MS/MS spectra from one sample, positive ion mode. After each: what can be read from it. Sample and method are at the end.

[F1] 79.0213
[(61.0110,21)[C2H5S+] (62.0189,6) (62.9902,3)[CH3OS+] (63.9981,70) (79.0213,100)[precursor]]
Assignment: Best structure, with high confidence: Dimethyl sulfoxide, C[S+](C)[O-] (C2H6OS, [M+H]+). RT = 527 s.
Chance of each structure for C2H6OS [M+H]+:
0.90 Dimethyl sulfoxide, C[S+](C)[O-]
0.10 other

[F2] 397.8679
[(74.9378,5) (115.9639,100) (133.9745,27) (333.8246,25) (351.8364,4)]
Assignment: Reads as inorganic or metal-containing ion. RT = 528 s

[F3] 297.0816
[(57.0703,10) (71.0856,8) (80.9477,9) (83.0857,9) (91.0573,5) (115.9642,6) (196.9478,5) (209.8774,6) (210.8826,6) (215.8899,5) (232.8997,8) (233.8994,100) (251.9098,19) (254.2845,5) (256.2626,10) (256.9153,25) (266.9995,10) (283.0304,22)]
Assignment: Reads as metal adduct ion. A better scan would help confirm this. RT = 529 s

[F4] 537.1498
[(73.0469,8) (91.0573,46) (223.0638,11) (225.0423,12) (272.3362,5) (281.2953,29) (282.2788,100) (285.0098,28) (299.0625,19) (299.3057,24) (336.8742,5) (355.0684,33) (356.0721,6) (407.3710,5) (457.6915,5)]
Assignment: Reads as siloxane background ion. RT = 530 s

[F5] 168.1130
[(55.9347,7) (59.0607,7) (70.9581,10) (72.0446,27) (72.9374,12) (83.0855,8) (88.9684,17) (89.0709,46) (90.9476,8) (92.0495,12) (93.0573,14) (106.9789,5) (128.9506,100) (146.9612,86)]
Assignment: Ion formula C8H14N3O+; adduct and structure open. This ion alone may not settle the call. Some main peaks are unassigned, so the spectrum may be mixed. RT = 531 s

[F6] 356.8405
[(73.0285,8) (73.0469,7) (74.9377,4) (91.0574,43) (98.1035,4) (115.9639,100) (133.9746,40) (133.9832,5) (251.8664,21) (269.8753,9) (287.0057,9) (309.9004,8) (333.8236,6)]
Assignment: Reads as inorganic or metal-containing ion. RT = 531 s

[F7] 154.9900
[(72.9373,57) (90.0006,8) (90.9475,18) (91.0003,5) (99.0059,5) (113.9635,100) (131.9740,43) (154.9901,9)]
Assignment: Reads as inorganic or metal-containing ion. RT = 532 s

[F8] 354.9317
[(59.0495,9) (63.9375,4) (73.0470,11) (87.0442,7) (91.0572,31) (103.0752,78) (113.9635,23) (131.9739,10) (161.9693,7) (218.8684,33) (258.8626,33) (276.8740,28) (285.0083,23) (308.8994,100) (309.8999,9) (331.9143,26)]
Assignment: Reads as inorganic or metal-containing ion. RT = 533 s

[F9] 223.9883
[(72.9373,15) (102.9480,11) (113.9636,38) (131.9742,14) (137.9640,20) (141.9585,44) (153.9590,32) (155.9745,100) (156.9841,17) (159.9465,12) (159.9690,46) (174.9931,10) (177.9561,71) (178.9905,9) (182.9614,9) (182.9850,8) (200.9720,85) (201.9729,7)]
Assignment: Reads as inorganic or metal-containing ion. RT = 534 s

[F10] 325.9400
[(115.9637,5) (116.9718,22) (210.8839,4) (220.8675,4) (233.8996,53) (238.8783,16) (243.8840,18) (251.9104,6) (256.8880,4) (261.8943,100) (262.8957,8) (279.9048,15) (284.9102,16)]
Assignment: Reads as inorganic or metal-containing ion. RT = 535 s

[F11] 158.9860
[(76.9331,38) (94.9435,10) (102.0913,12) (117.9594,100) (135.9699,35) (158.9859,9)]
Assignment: Reads as inorganic or metal-containing ion. RT = 536 s

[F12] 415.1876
[(57.0703,55)[C4H9+] (59.9906,26)[CH2NS+] (90.9769,6) (116.0527,93)[C5H10NS+] (158.9638,4) (172.1152,100)[C9H18NS+] (241.2454,4) (253.1292,4) (415.1886,39)[precursor]]
Assignment: Best ion formula, uncertain: C18H36N2NaOS3+. This ion alone may not settle the call. RT = 537 s

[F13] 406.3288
[(360.3233,94)[C22H43NNaO+] (361.3268,12) (406.3285,100)[precursor]]
Assignment: Best ion formula, uncertain: C23H45NNaO3+. A better scan would help confirm this. RT = 538 s.
Chance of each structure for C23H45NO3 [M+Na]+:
0.14 Serinolamide A, CCCCCCCCCCCCCC=CCCC(=O)N(C)C(CO)COC
0.03 11-(dodecanoylamino)undecanoic acid, CCCCCCCCCCCC(=O)NCCCCCCCCCCC(=O)O
0.83 other

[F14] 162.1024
[(72.9373,15) (81.0447,9)[C4H5N2+] (95.0603,15)[C5H7N2+] (105.0333,8) (113.9636,54) (121.0757,18)[C7H9N2+] (121.9566,19) (122.0711,58)[C6H8N3+] (123.0793,29)[C6H9N3+•] (123.0917,21)[C7H11N2+] (131.9738,24) (135.0913,10)[C8H11N2+] (136.0865,31)[C7H10N3+] (140.0812,10) (140.9723,17) (146.0711,16)[C8H8N3+] (147.0913,21) (162.1024,100)[precursor]]
Assignment: Best ion formula, uncertain: C9H12N3+. RT = 540 s

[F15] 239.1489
[(55.0545,5)[C4H7+] (67.0545,4)[C5H7+] (69.0701,5)[C5H9+] (83.0857,5)[C6H11+] (89.0597,100)[C4H9O2+] (90.9767,11) (91.0539,18)[C7H7+] (123.1172,6)[C9H15+] (133.0859,40)[C6H13O3+] (239.1516,7)]
Assignment: Tentatively pentaethylene glycol, OCCOCCOCCOCCOCCO (C10H22O6, [M+H]+). Likely class: Organooxygen compounds. RT = 540 s.
Chance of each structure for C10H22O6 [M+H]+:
0.65 pentaethylene glycol, OCCOCCOCCOCCOCCO
0.35 other

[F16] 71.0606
[(51.7051,4) (53.0340,5) (54.0343,97)[C3H4N+] (55.0184,6) (55.6311,5) (56.4637,5) (71.0606,100)[precursor]]
Assignment: Likely formula C3H6N2 ([M+H]+, ion C3H7N2+). Likely class: Organonitrogen compounds. RT = 541 s.
Chance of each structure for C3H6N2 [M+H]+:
0.41 Aminopropionitrile, N#CCCN
0.03 2-Imidazoline, C1=NCCN1
0.03 2-iminocyclopropan-1-amine, N=C1CC1N
0.53 other

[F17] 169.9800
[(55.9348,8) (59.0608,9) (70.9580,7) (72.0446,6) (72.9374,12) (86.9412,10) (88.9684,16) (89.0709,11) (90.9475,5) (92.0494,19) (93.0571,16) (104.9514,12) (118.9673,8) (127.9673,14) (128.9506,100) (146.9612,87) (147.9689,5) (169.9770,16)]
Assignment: Reads as inorganic or metal-containing ion. RT = 541 s

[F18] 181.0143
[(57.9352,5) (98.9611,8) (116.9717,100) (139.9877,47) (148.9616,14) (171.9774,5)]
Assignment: Reads as inorganic or metal-containing ion. RT = 542 s

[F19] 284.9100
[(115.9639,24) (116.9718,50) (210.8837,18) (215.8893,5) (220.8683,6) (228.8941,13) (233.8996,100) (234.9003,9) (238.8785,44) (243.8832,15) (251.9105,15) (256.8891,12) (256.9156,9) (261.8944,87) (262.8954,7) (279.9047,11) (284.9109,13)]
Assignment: Reads as inorganic or metal-containing ion. RT = 542 s

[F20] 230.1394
[(70.9716,2) (91.9141,3) (107.0602,2)[C6H7N2+] (118.9490,4) (127.0885,3) (133.0052,2) (136.9594,3) (147.0917,2)[C9H11N2+] (148.0867,27)[C8H10N3+] (149.0818,7)[C7H9N4+] (165.9623,10) (172.0859,3)[C10H10N3+] (188.1185,8)[C11H14N3+] (189.1136,15)[C10H13N4+] (190.0966,3) (230.1411,100)[precursor]]
Assignment: Ion formula C12H16N5+; adduct and structure open. A better scan would help confirm this. RT = 543 s

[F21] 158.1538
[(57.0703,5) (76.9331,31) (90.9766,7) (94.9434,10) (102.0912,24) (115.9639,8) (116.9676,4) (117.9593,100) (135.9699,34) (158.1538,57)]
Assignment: Best ion formula, uncertain: C9H20NO+. Some main peaks are unassigned, so the spectrum may be mixed. RT = 543 s

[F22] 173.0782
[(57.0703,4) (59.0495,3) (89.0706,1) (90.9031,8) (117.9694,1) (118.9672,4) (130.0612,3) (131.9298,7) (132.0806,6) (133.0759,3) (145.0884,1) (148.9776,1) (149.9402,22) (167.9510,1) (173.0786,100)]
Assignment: Reads as inorganic or metal-containing ion. RT = 543 s

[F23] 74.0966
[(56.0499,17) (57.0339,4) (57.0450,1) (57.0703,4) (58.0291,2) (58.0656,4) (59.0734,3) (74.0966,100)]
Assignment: Likely formula C4H11N ([M+H]+, ion C4H12N+). RT = 545 s

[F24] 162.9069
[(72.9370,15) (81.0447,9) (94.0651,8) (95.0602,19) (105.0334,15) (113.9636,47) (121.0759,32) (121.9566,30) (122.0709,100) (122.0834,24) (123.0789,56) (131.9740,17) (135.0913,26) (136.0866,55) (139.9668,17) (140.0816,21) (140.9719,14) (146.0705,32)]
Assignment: Unassigned. RT = 545 s

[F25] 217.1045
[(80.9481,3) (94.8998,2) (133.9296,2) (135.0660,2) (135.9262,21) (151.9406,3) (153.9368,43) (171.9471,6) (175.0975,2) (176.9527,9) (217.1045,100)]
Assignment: Reads as inorganic or metal-containing ion. A better scan would help confirm this. RT = 546 s

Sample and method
Source given for the study: food fermentation metagenome
Acquired on: Q Exactive
Preparation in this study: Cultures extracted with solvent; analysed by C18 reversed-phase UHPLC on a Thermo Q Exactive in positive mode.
Method: C18 RP-UHPLC positive, Q Exactive
Project: cheese cultures - Jan 2018
